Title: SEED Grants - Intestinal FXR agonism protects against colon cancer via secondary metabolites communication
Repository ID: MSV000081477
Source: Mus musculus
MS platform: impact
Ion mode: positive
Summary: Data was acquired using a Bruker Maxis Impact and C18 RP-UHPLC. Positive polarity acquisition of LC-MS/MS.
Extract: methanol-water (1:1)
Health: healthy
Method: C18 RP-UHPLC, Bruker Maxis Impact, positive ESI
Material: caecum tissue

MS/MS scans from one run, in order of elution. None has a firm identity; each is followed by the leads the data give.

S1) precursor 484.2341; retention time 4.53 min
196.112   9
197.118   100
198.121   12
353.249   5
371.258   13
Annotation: Tentative composition C24H38NO7S+. This scan alone may not settle the call. (p = 0.59).
Peaks:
  196.112 C14H14N+
  197.118 C11H17O3+
  353.249 C21H37O2S+

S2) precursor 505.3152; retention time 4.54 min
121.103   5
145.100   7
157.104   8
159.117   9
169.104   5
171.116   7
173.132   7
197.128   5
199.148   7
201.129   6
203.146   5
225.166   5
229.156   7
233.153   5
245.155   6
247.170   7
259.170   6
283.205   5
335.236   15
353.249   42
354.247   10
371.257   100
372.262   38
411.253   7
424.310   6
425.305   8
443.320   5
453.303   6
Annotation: Likely formula C29H44O7 ([M+H]+, ion C29H45O7+). (p = 0.76).
Peaks:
  145.100 C11H13+
  159.117 C12H15+
  173.132 C13H17+
  199.148 C15H19+
  233.153 C15H21O2+
  247.170 C16H23O2+
  259.170 C17H23O2+
  283.205 C20H27O+
  371.257 C24H35O3+
  411.253 C26H35O4+ loss of C3H10O3
  425.305 C28H41O3+ loss of CH4O4
Chance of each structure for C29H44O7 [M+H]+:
  COC(=O)CCC(C)C1CCC2C3C(OC(C)=O)CC4CC(=O)CCC4(C)C3CC(OC(C)=O)C12C, p=0.34
  COC(=O)CCC(C)C1CCC2C3C(OC(C)=O)CC4CC(OC(C)=O)CCC4(C)C3CC(=O)C12C, p=0.16
  COC(=O)CCC(C)C1CCC2C3C(=O)CC4CC(OC(C)=O)CCC4(C)C3CC(OC(C)=O)C12C, p=0.05
  COC(=O)CCC(C)C1CCC2C3CCC4CC(OC(C)=O)CCC4(C)C3C(OC(C)=O)C(=O)C12C, p=0.05
  other, p=0.40

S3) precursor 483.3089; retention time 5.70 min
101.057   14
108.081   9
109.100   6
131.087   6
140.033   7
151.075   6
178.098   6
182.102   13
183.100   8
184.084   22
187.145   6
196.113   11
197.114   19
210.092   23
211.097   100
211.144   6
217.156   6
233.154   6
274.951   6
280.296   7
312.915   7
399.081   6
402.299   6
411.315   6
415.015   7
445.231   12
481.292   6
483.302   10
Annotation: Low-mass fragments fit 151.075 C9H11O2+.

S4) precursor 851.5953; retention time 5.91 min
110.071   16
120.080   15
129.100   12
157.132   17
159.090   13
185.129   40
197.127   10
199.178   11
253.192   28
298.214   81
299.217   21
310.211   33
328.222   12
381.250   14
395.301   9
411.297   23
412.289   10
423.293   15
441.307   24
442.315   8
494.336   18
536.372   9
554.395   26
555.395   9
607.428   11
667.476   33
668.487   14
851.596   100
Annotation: Low-mass fragments fit 120.080 C8H10N+, 110.071 C5H8N3+. Commonly read as 120.080 (phenylalanine immonium), 110.071 (histidine immonium), though other structures fit.

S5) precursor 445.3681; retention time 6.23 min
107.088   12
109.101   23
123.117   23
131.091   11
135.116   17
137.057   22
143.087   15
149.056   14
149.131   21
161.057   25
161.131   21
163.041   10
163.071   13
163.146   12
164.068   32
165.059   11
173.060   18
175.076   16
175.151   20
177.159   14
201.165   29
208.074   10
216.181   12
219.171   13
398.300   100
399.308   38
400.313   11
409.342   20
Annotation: Tentative composition C29H49O3+. This scan alone may not settle the call. Much of the strong signal is not assigned to this ion.

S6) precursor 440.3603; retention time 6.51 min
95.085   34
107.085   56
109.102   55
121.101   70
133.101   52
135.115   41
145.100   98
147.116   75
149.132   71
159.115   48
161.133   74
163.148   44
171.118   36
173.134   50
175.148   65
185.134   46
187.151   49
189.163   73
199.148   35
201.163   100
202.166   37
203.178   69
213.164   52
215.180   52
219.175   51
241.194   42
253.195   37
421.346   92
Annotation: The ion is C30H47O2+. What was isolated is the M+1 isotope of that ion. (p = 0.97)

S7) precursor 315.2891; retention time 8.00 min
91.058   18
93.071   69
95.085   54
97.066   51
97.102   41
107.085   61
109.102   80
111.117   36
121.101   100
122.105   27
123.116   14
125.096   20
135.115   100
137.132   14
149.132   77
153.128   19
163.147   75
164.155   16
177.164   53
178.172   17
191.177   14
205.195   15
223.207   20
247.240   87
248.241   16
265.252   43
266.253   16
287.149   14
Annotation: The ion is C19H39O3+. Another ion of the same compound would help confirm this.
